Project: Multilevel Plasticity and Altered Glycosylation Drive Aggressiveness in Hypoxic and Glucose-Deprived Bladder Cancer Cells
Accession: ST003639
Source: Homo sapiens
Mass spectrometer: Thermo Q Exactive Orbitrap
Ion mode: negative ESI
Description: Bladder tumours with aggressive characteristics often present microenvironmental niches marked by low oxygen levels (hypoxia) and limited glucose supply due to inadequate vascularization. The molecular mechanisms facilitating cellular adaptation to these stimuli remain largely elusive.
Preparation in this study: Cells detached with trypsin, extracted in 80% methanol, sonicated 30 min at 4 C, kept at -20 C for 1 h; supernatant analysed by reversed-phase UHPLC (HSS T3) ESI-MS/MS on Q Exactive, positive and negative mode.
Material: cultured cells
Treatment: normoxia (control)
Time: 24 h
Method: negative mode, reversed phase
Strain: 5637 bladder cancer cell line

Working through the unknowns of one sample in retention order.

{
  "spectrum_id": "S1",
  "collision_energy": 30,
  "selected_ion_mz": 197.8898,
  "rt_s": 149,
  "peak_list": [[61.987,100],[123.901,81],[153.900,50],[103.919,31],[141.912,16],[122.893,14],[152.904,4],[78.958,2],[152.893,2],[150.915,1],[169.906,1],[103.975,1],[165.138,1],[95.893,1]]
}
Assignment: Likely inorganic or metal-containing ion. (p = 0.80)

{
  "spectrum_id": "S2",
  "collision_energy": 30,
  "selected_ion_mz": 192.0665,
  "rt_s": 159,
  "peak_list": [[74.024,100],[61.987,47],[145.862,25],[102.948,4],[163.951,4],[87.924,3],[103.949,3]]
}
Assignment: Ion formula probably C10H10NO3-. This spectrum alone may not be enough to confirm it. (p = 0.79) The spectrum may be mixed.

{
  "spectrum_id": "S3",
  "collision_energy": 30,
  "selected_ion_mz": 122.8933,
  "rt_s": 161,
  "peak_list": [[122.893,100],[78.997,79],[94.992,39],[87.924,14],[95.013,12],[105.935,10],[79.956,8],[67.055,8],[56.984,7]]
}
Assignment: Formula: undetermined. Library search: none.

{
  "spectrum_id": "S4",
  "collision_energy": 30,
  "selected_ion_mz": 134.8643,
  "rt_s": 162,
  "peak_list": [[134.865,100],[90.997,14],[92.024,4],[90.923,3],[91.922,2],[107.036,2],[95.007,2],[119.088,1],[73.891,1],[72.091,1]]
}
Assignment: Formula: undetermined. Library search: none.

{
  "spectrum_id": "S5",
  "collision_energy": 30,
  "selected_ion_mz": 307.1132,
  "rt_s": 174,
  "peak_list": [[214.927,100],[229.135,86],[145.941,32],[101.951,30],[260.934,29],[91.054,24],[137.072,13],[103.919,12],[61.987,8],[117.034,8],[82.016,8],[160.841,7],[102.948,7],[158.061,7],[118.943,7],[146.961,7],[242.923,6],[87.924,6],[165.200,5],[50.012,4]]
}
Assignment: Ion formula probably C15H19N2O3S-. This spectrum alone may not be enough to confirm it. Some main peaks are unassigned, so the spectrum may be mixed. The spectrum may be mixed.

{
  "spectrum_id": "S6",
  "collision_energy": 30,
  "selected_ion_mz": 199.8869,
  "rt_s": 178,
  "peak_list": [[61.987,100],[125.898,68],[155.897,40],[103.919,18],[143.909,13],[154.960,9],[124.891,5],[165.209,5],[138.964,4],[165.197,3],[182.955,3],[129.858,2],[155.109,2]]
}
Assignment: Likely inorganic or metal-containing ion. (p = 0.80)

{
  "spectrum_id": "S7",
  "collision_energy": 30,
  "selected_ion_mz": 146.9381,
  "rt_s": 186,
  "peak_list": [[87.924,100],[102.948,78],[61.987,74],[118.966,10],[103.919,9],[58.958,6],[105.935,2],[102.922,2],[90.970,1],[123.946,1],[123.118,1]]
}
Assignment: Likely inorganic or metal-containing ion. (p = 0.80)

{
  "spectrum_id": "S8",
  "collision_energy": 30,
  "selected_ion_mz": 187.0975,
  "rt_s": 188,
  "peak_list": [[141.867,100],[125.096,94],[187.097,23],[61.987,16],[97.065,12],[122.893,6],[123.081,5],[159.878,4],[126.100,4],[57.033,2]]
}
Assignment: Ion formula C9H15O4-; adduct and structure open. The spectrum may be mixed.
